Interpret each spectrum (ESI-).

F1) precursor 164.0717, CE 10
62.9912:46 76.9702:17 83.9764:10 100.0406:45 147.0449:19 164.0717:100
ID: Ion formula C9H10NO2-; adduct and structure open. It comes off at 4.3 min.

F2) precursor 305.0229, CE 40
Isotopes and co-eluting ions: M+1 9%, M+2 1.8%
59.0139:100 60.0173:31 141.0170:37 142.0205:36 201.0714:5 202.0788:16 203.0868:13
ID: Probably not a sample metabolite as such: salt cluster ion, C8H12O8Na3-. (p = 0.96). It comes off at 4.3 min.

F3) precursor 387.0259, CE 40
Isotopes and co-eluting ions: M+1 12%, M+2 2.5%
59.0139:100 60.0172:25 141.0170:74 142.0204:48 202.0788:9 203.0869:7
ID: Probably not a sample metabolite as such: salt cluster ion, C10H15O10Na4-. (p = 0.86). It comes off at 4.3 min.

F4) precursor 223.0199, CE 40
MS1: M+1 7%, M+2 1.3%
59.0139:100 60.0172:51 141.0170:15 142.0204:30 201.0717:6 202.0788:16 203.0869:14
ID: Probably not a sample metabolite as such: salt cluster ion, C6H9O6Na2-. A better scan would help confirm this. (p = 0.95). It comes off at 4.3 min.

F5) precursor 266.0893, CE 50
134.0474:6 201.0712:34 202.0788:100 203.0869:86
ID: Best ion formula, uncertain: C10H12N5O4-. Some main peaks are unassigned, so the spectrum may be mixed. It comes off at 4.4 min.

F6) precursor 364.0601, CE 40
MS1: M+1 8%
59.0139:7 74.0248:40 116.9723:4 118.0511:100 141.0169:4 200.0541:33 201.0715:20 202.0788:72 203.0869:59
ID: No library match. No confident formula. By mass alone: 118.0511 C4H8NO3-, 74.0248 C2H4NO2-, 59.0139 C2H3O2-. It comes off at 4.4 min.

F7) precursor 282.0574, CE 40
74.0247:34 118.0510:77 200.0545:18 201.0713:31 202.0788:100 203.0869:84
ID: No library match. No confident formula. By mass alone: 74.0247 C2H4NO2-. It comes off at 4.4 min.

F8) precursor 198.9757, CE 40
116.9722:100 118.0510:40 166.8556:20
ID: Probably not a sample metabolite as such: salt cluster ion, C4H6O4ClNa2-. A better scan would help confirm this. (p = 0.93). It comes off at 4.4 min.

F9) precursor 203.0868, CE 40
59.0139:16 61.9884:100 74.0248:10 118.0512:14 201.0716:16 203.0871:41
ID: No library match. No confident formula. By mass alone: 74.0248 C2H4NO2-, 59.0139 C2H3O2-. The spectrum may be mixed. It comes off at 4.4 min.

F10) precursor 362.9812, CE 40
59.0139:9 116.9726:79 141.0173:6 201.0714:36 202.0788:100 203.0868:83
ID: Probably not a sample metabolite as such: salt cluster ion, C8H12O8ClNa4-. (p = 0.79). It comes off at 4.4 min.

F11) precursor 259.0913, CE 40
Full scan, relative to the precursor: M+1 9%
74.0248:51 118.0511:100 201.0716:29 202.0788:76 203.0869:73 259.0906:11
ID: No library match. No confident formula. By mass alone: 118.0511 C4H8NO3-, 74.0248 C2H4NO2-. It comes off at 4.4 min.

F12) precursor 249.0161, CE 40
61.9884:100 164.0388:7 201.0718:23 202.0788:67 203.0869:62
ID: Best ion formula, uncertain: C5H10N2NaO6S-. This ion alone may not settle the call. Some main peaks are unassigned, so the spectrum may be mixed. It comes off at 4.4 min.

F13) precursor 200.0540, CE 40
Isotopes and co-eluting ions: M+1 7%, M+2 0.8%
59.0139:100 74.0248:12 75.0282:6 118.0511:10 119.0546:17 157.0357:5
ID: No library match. No confident formula. By mass alone: 118.0511 C4H8NO3-, 74.0248 C2H4NO2-, 59.0139 C2H3O2-. It comes off at 4.4 min.

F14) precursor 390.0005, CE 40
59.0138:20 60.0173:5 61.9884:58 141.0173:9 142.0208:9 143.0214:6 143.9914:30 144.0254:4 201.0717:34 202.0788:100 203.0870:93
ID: Probably not a sample metabolite as such: salt cluster ion, C8H12NO11Na4-. A better scan would help confirm this. (p = 0.94) The spectrum may be mixed. It comes off at 4.4 min.

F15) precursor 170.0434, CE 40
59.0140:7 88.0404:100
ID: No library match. No confident formula. By mass alone: 88.0404 C3H6NO2-, 59.0140 C2H3O2-. It comes off at 4.4 min.

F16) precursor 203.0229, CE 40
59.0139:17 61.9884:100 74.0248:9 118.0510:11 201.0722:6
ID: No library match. Candidate ion formulas, none certain: C7H8ClN2O3-, score 0.34; C6H8N2O4P-, score 0.24. By mass alone: 74.0248 C2H4NO2-, 59.0139 C2H3O2-. The spectrum may be mixed. It comes off at 4.4 min.

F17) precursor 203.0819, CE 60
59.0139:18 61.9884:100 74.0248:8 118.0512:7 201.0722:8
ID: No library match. No confident formula. By mass alone: 74.0248 C2H4NO2-, 59.0139 C2H3O2-. The spectrum may be mixed. It comes off at 4.4 min.

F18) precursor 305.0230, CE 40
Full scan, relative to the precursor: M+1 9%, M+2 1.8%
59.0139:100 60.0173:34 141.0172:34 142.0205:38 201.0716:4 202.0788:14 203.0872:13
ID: Probably not a sample metabolite as such: salt cluster ion, C8H12O8Na3-. (p = 0.96). It comes off at 4.4 min.

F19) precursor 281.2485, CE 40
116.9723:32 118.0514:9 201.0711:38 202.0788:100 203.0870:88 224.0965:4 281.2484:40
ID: Ion formula C18H33O2-; adduct and structure open. Some main peaks are unassigned, so the spectrum may be mixed. The spectrum may be mixed. It comes off at 4.4 min.

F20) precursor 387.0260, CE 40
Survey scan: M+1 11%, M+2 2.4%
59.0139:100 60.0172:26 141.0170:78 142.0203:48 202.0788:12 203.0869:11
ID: Probably not a sample metabolite as such: salt cluster ion, C10H15O10Na4-. (p = 0.86). It comes off at 4.4 min.

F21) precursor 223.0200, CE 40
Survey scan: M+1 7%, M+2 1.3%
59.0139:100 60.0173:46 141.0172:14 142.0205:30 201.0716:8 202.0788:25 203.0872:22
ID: Probably not a sample metabolite as such: salt cluster ion, C6H9O6Na2-. A better scan would help confirm this. (p = 0.95). It comes off at 4.4 min.

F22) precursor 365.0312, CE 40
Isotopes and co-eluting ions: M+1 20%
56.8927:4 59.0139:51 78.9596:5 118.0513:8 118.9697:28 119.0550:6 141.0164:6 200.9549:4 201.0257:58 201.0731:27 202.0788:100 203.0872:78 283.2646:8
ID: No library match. No confident formula. By mass alone: 118.0513 C4H8NO3-, 59.0139 C2H3O2-. It comes off at 4.4 min.

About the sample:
Mass spectrometer: Thermo Orbitrap Exploris 120
Preparation in this study: Cells extracted with cold 80% methanol, sonicated, dried and reconstituted. HILIC (Z-HILIC) LC with Orbitrap Exploris 120, negative ESI, full scan m/z 70-1050 at 120000 resolution, data-dependent MS2.
Run type: pooled QC
This injection: chromatography: HILIC; Atlantis Premier BEH Z-HILIC Column (2.1 × 100 mm, 1.7 μm); material: Tumor cells
Dataset: Metabolic Flux Analysis of Glycolysis and the Pentose Phosphate Pathway Using U-¹³C-Glucose Stable Isotope Tracing in Wild-type and sgTIGAR HT-29 Cl.16E Cells
Repository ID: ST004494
